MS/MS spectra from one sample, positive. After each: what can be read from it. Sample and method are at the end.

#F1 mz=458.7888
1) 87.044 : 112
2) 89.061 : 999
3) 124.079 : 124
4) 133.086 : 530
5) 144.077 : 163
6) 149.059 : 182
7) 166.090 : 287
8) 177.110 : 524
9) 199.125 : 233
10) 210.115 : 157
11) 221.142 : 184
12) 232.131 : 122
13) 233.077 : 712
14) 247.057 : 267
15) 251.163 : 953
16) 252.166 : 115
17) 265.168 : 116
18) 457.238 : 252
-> Fragments with one fitting formula: 133.086 C6H13O3+, 87.044 C4H7O2+. Commonly read as 133.086 (polyethylene glycol unit), though other structures fit. It comes off at 3.2 min.

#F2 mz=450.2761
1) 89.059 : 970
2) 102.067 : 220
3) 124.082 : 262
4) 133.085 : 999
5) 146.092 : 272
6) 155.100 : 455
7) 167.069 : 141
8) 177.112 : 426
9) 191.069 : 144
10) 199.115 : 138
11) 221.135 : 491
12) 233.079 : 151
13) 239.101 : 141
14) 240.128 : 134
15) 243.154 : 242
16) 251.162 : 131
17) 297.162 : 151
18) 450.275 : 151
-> Fragments with one fitting formula: 146.092 C5H12N3O2+, 89.059 C4H9O2+. Commonly read as 89.059 (polyethylene glycol unit), though other structures fit. It comes off at 3.2 min.

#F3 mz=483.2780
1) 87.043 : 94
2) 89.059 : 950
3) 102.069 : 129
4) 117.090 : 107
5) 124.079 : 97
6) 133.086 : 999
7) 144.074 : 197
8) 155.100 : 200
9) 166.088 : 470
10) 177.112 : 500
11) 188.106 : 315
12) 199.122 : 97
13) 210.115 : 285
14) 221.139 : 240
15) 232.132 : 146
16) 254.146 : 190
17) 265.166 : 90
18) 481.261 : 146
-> Fragments with one fitting formula: 133.086 C6H13O3+, 89.059 C4H9O2+. Commonly read as 133.086 (polyethylene glycol unit), 89.059 (polyethylene glycol unit), though other structures fit. It comes off at 3.2 min.

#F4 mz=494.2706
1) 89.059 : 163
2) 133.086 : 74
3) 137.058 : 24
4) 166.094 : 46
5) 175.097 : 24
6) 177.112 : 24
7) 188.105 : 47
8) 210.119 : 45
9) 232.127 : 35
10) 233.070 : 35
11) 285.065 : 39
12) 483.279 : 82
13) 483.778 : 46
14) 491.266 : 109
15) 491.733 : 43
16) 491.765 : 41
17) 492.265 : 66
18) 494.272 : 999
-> Tentative composition C24H41NNaO8+. Another ion of the same compound would help confirm this. It comes off at 3.2 min.

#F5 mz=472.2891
1) 87.045 : 80 C4H7O2+
2) 89.059 : 921 C4H9O2+
3) 90.064 : 94
4) 102.068 : 164
5) 124.080 : 92
6) 133.085 : 999 C6H13O3+
7) 134.090 : 73
8) 146.091 : 84
9) 155.099 : 320
10) 175.096 : 111 C8H15O4+
11) 177.111 : 712 C8H17O4+
12) 199.121 : 138
13) 221.138 : 297 C10H21O5+
14) 233.079 : 189
15) 243.151 : 182
16) 263.089 : 119
17) 469.244 : 77
18) 470.264 : 175
-> Ion formula C24H42NO8+; adduct and structure open. This scan alone may not settle the call. Estimated probability 0.91. It comes off at 3.3 min.

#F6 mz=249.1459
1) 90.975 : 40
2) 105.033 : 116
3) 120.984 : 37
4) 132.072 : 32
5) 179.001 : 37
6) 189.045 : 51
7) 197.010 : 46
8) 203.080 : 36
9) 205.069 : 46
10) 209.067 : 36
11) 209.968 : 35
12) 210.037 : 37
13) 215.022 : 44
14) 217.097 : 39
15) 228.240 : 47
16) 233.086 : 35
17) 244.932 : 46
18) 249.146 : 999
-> Tentative composition C13H22NaO3+. It comes off at 3.3 min.

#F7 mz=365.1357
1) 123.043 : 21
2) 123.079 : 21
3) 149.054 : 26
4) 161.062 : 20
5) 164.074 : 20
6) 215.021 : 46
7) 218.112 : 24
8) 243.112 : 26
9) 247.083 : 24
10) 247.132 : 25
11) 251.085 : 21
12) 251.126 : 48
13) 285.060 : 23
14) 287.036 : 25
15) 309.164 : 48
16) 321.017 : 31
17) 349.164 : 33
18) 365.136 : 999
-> Tentative composition C20H22NaO5+. This scan alone may not settle the call. It comes off at 3.3 min.

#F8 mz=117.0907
1) 75.043 : 68
2) 83.051 : 20
3) 87.043 : 99 C4H7O2+ (C2H6 lost)
4) 89.059 : 242 C4H9O2+ (C2H4 lost)
5) 101.061 : 10
6) 107.073 : 16
7) 117.090 : 999 precursor
-> C6H13O2+; most likely C6H12O2 as [M+H]+. No structure assigned. This scan alone may not settle the call. Estimated probability 0.92. It comes off at 3.3 min.
Structure candidates for C6H12O2 [M+H]+, most likely first: hexanoate, CCCCCC(=O)O (0.21); 2-Methylvaleric Acid, CCCC(C)C(=O)O (0.10); ethyl butanoate, CCCC(=O)OCC (0.10); Methyl pentanoate, CCCCC(=O)OC (0.08); 2-ethylbutyric acid, CCC(CC)C(=O)O (0.06); not listed (0.45)

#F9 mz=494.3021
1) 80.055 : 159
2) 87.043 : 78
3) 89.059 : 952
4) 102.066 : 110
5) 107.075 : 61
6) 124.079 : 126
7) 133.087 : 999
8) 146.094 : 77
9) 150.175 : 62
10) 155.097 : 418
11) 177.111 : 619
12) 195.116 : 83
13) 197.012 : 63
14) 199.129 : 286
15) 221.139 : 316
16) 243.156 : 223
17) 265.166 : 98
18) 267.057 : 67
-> Fragments with one fitting formula: 89.059 C4H9O2+, 87.043 C4H7O2+. Commonly read as 89.059 (polyethylene glycol unit), though other structures fit. It comes off at 3.3 min.

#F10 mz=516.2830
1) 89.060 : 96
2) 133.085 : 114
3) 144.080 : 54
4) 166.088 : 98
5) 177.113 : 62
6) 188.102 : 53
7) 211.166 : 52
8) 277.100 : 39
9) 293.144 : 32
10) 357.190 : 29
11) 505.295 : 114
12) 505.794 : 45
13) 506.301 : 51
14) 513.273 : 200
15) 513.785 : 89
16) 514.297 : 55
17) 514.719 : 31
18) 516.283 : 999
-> Fragments with one fitting formula: 89.060 C4H9O2+. Commonly read as 89.060 (polyethylene glycol unit), though other structures fit. It comes off at 3.3 min.

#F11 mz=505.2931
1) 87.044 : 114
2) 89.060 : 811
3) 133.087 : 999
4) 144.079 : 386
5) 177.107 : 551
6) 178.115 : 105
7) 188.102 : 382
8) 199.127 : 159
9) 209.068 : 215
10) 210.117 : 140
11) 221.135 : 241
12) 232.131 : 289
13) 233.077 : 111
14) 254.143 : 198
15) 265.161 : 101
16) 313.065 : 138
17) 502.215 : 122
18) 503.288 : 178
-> Fragments with one fitting formula: 133.087 C6H13O3+, 89.060 C4H9O2+, 87.044 C4H7O2+. Commonly read as 133.087 (polyethylene glycol unit), 89.060 (polyethylene glycol unit), though other structures fit. It comes off at 3.3 min.

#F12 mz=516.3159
1) 80.055 : 82
2) 87.043 : 108
3) 89.059 : 999 C4H9O2+
4) 102.067 : 156
5) 117.091 : 130 C6H13O2+
6) 124.080 : 92
7) 131.070 : 115 C6H11O3+
8) 133.085 : 819 C6H13O3+
9) 146.095 : 148 C10H12N+
10) 155.100 : 370
11) 177.112 : 664 C8H17O4+
12) 190.118 : 97
13) 199.126 : 380
14) 211.168 : 143 C13H23O2+
15) 221.140 : 157 C13H19NO2+•
16) 243.154 : 130
17) 265.165 : 79 C12H25O6+
18) 401.158 : 76
-> Tentative composition C26H46NO9+. This scan alone may not settle the call. Estimated probability 0.86. It comes off at 3.3 min.

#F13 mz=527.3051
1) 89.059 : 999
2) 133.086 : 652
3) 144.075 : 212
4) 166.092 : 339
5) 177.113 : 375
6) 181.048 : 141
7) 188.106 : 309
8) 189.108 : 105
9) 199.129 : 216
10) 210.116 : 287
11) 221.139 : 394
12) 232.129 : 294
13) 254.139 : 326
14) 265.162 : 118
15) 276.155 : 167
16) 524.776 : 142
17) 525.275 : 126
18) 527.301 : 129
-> Tentative composition C24H47O12+. This scan alone may not settle the call. It comes off at 3.3 min.

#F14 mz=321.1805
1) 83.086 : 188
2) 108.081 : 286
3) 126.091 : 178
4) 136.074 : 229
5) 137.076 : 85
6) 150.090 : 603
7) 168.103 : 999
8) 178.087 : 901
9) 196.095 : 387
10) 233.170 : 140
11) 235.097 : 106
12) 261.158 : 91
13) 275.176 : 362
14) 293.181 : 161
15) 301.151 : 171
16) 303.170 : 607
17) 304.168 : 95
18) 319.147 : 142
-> Losses from the precursor: H2O to 303.170, CH2O2 to 275.176. Fragments with one fitting formula: 108.081 C7H10N+, 83.086 C6H11+. It comes off at 3.3 min.

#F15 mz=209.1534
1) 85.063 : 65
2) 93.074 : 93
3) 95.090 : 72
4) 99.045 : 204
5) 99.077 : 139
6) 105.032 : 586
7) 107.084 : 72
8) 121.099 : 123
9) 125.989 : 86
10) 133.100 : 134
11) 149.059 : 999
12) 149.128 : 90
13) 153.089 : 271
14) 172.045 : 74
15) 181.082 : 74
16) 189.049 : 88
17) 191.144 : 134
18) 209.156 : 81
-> Tentative composition C13H21O2+. Much of the strong signal is not assigned to this ion. It comes off at 3.4 min.

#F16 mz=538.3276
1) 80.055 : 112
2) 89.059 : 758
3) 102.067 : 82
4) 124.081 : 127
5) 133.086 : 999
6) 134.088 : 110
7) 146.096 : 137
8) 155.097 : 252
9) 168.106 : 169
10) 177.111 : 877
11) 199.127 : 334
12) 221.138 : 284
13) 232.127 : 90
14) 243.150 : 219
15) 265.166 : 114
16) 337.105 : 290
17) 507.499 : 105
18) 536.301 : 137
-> Fragments with one fitting formula: 146.096 C10H12N+, 133.086 C6H13O3+, 89.059 C4H9O2+. Commonly read as 133.086 (polyethylene glycol unit), 89.059 (polyethylene glycol unit), though other structures fit. It comes off at 3.4 min.

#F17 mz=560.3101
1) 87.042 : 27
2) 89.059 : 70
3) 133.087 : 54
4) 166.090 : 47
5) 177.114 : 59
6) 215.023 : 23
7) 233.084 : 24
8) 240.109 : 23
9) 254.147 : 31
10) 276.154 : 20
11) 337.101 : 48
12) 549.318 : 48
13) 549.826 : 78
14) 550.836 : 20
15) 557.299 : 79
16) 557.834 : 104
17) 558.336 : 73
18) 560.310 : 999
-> Fragments with one fitting formula: 133.087 C6H13O3+, 89.059 C4H9O2+. Commonly read as 133.087 (polyethylene glycol unit), 89.059 (polyethylene glycol unit), though other structures fit. It comes off at 3.4 min.

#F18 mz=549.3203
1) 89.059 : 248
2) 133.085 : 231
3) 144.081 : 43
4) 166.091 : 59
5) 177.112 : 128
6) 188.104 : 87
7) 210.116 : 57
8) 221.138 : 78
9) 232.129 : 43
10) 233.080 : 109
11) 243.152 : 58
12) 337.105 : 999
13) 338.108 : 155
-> Candidate ion formulas, none certain: C26H49N2O8S+ 0.12. Fragments with one fitting formula: 89.059 C4H9O2+. Commonly read as 89.059 (polyethylene glycol unit), though other structures fit. It comes off at 3.4 min.

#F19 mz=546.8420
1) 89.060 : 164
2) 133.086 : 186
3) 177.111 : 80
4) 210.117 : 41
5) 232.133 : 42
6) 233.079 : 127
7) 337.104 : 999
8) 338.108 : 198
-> Fragments with one fitting formula: 133.086 C6H13O3+, 89.060 C4H9O2+. Commonly read as 133.086 (polyethylene glycol unit), 89.060 (polyethylene glycol unit), though other structures fit. It comes off at 3.4 min.

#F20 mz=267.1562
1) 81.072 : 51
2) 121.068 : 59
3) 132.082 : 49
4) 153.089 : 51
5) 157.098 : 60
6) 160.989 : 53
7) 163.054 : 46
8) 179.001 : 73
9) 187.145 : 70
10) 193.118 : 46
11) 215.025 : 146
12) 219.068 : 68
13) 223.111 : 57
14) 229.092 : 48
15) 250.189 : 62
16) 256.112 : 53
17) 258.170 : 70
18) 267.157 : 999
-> Tentative composition C13H24NaO4+. This scan alone may not settle the call. It comes off at 3.4 min.

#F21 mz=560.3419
1) 87.044 : 114 C4H7O2+
2) 89.059 : 999 C4H9O2+
3) 102.068 : 79
4) 107.070 : 73 C4H11O3+
5) 124.079 : 134
6) 131.067 : 83
7) 133.086 : 885 C6H13O3+
8) 155.099 : 129
9) 168.107 : 83
10) 177.113 : 584
11) 199.126 : 376
12) 221.137 : 305 C10H21O5+
13) 243.150 : 215
14) 249.144 : 144
15) 265.160 : 86 C19H21O+
16) 337.104 : 557
17) 557.828 : 77
18) 560.339 : 170 precursor
-> Tentative composition C28H50NO10+. This scan alone may not settle the call. Estimated probability 0.81. It comes off at 3.4 min.

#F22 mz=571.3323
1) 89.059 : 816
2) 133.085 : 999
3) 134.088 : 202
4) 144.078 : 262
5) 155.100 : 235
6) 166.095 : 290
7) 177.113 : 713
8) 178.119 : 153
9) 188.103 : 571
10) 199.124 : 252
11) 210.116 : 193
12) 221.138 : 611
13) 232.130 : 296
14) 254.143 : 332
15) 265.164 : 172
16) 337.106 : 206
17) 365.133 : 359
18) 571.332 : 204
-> Fragments with one fitting formula: 89.059 C4H9O2+. Commonly read as 89.059 (polyethylene glycol unit), though other structures fit. It comes off at 3.4 min.

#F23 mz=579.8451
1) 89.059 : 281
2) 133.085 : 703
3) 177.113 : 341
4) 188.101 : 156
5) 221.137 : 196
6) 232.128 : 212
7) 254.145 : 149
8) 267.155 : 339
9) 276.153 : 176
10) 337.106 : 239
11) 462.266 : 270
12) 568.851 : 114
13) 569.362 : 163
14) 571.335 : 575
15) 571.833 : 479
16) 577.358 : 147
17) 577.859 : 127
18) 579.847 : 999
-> Fragments with one fitting formula: 89.059 C4H9O2+. Commonly read as 89.059 (polyethylene glycol unit), though other structures fit. It comes off at 3.4 min.

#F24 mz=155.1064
1) 81.070 : 34 C6H9+ (C3H6O2 lost)
2) 85.028 : 79 C4H5O2+ (C5H10 lost)
3) 93.071 : 73 C7H9+ (C2H6O2 lost)
4) 95.047 : 34
5) 95.084 : 519 C7H11+ (C2H4O2 lost)
6) 99.042 : 62
7) 99.079 : 81
8) 101.057 : 36
9) 105.035 : 27
10) 109.100 : 204
11) 113.059 : 65 C6H9O2+ (C3H6 lost)
12) 113.962 : 46
13) 119.084 : 96
14) 122.054 : 25
15) 127.111 : 93 C8H15O+ (CO lost)
16) 137.096 : 173 C9H13O+ (H2O lost)
17) 152.050 : 26
18) 155.107 : 999 precursor
-> C9H15O2+; most likely C9H14O2 as [M+H]+. No structure assigned. This scan alone may not settle the call. Estimated probability 0.86. It comes off at 3.4 min.
Structure candidates for C9H14O2 [M+H]+, most likely first: 5-pent-1-enyloxolan-2-one, CCCC=CC1CCC(=O)O1 (0.13); 5-(3-methylbut-1-enyl)oxolan-2-one, CC(C)C=CC1CCC(=O)O1 (0.04); not listed (0.83)

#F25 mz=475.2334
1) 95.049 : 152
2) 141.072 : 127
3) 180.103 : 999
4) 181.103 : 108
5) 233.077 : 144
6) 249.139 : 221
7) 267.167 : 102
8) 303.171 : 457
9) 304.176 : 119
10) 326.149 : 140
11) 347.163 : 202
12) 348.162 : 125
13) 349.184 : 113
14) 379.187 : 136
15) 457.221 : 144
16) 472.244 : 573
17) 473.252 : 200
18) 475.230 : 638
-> Losses from the precursor: H2O to 457.221. It comes off at 3.4 min.

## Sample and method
Sample origin: Homo sapiens
Instrument: maXis
This injection: material: feces
Title: Danone fermentation study
